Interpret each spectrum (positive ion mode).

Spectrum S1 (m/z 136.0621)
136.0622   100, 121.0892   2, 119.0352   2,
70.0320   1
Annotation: Composition C5H6N5+; not identified further. Elutes at 251 s. Collision energy 30.

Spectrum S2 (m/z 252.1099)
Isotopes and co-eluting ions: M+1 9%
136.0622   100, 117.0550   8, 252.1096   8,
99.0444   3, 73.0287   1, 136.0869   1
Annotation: [M+H]+ of C10H13N5O3; best candidate, uncertain: Deoxyadenosine, Nc1ncnc2c1ncn2C1CC(O)C(CO)O1. Estimated probability 0.56. Elutes at 251 s. Collision energy 30.
Fragment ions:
252.1096 precursor
136.0622 C5H6N5+
117.0550 C5H9O3+
Chance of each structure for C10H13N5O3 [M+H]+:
0.56 Deoxyadenosine, Nc1ncnc2c1ncn2C1CC(O)C(CO)O1
0.05 5'-deoxyadenosine, CC1OC(n2cnc3c(N)ncnc32)C(O)C1O
0.39 other

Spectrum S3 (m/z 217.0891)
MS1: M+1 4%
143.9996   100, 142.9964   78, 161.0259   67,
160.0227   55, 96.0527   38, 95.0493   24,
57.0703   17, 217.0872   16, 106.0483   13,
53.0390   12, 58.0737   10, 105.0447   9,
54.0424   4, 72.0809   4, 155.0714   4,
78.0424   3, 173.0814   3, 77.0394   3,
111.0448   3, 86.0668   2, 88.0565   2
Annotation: Probably not a sample metabolite as such: magnesium adduct ion, MgC4H16N3O4Na+. Estimated probability 0.55. Elutes at 251 s. Collision energy 30.

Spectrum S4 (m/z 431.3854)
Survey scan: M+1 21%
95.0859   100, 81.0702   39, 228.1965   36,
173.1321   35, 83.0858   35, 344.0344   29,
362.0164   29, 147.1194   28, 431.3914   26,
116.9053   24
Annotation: Tentative composition C24H51N2O4+. A better scan would help confirm this. Estimated probability 0.77. Elutes at 252 s. Collision energy 30.
Fragment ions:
228.1965 C13H26NO2+
173.1321 C13H17+
95.0859 C7H11+
83.0858 C6H11+
81.0702 C6H9+

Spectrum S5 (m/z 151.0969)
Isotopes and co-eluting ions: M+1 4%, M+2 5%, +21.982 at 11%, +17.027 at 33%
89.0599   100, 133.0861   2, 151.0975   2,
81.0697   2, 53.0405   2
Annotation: C6H15O4+; most likely C6H14O4 as [M+H]+. No structure assigned. Class: Organooxygen compounds. Estimated probability 0.86. Elutes at 253 s. Collision energy 30.
Fragment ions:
151.0975 precursor
89.0599 C4H9O2+ (C2H6O2 lost)
Chance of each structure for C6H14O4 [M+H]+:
0.37 Triethylene glycol, OCCOCCOCCO
0.04 1,2-bis(methoxymethoxy)ethane, COCOCCOCOC
0.59 other

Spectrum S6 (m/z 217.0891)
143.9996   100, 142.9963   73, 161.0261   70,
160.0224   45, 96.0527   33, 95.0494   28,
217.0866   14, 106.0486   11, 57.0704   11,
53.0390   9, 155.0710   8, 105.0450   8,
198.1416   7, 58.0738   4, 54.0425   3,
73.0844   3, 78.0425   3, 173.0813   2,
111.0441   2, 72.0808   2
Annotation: Probably not a sample metabolite as such: magnesium adduct ion, MgC4H16N3O4Na+. Estimated probability 0.55. Elutes at 255 s. Collision energy 30.

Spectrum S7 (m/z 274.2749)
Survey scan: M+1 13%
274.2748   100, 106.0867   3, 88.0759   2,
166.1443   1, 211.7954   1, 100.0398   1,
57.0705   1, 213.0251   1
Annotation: Composition C16H36NO2+; not identified further. Estimated probability 1.00. Elutes at 255 s. Collision energy 30.
Fragment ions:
274.2748 precursor
106.0867 C4H12NO2+
88.0759 C4H10NO+
57.0705 C4H9+
Chance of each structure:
0.30 Palmitic acid, CCCCCCCCCCCCCCCC(=O)O as [M+NH4]+
0.14 Lauryldiethanolamine, CCCCCCCCCCCCN(CCO)CCO as [M+H]+
0.56 other

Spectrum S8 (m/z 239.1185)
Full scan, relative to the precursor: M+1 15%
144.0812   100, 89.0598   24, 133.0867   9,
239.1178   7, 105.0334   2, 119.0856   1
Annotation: Tentative composition C15H15N2O+. Estimated probability 0.62. Elutes at 256 s. Collision energy 30.
Fragment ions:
239.1178 precursor
144.0812 C10H10N+ (C5H5NO lost)
Chance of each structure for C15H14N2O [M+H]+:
0.11 O=c1ccccn1CCc1c[nH]c2ccccc12 (in silico)
0.05 1-[2-(1H-indol-3-yl)ethyl]pyrrole-2-carbaldehyde, O=Cc1cccn1CCc1c[nH]c2ccccc12
0.84 other

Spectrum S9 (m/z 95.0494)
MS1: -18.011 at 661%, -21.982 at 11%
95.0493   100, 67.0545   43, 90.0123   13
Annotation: Composition C6H7O+; not identified further. A better scan would help confirm this. Estimated probability 0.92. Elutes at 256 s. Collision energy 30.
Fragment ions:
95.0493 precursor
67.0545 C5H7+ (CO lost)

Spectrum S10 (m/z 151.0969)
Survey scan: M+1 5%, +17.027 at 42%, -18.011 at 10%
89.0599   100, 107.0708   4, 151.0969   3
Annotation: Likely Triethylene glycol, OCCOCCOCCO (C6H14O4, [M+H]+). Class: Organooxygen compounds. Estimated probability 0.81. Elutes at 257 s. Collision energy 30.
Fragment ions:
151.0969 precursor
89.0599 C4H9O2+ (*CCOCCO)
Chance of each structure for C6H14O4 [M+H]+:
0.81 Triethylene glycol, OCCOCCOCCO
0.19 other

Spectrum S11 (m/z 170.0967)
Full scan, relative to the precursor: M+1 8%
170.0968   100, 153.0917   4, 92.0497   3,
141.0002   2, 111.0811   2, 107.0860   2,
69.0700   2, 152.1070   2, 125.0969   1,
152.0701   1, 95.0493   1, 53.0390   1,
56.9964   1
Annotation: Tentative composition C12H12N+. Elutes at 257 s. Collision energy 30.

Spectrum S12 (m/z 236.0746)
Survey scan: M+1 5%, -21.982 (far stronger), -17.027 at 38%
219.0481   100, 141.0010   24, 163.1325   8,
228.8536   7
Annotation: Tentative composition C12H14NO2S+. Estimated probability 0.88. Elutes at 257 s. Collision energy 30.
Fragment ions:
219.0481 C12H11O2S+ (NH3 lost)
141.0010 C6H5O2S+ (C6H9N lost)

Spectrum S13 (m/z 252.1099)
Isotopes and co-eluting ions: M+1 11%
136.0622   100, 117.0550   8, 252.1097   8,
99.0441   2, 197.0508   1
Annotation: [M+H]+ of C10H13N5O3; best candidate, uncertain: Deoxyadenosine, Nc1ncnc2c1ncn2C1CC(O)C(CO)O1. Estimated probability 0.56. Elutes at 257 s. Collision energy 30.
Fragment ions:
252.1097 precursor
136.0622 C5H6N5+
117.0550 C5H9O3+
Chance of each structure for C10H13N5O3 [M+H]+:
0.56 Deoxyadenosine, Nc1ncnc2c1ncn2C1CC(O)C(CO)O1
0.05 5'-deoxyadenosine, CC1OC(n2cnc3c(N)ncnc32)C(O)C1O
0.39 other

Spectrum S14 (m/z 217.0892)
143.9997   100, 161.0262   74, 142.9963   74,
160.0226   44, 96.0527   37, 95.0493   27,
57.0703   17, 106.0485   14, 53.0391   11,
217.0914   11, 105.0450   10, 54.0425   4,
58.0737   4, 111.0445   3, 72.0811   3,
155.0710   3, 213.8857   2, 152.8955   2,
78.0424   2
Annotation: Probably not a sample metabolite as such: magnesium adduct ion, MgC4H16N3O4Na+. Estimated probability 0.55. Elutes at 258 s. Collision energy 30.

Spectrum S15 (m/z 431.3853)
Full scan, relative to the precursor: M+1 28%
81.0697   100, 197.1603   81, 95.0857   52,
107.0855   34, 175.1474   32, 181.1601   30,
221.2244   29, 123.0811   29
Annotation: Tentative composition C24H51N2O4+. A better scan would help confirm this. Estimated probability 0.77. Elutes at 258 s. Collision energy 30.
Fragment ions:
181.1601 C12H21O+
123.0811 C8H11O+
107.0855 C8H11+
95.0857 C7H11+
81.0697 C6H9+

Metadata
Organism or sample type: Homo sapiens
Acquired on: Thermo Q Exactive Plus Orbitrap
Run details: time: time point 9; method: HILIC, positive mode; material: jejunum lumen supernatant; factor: Time point 9
Dataset: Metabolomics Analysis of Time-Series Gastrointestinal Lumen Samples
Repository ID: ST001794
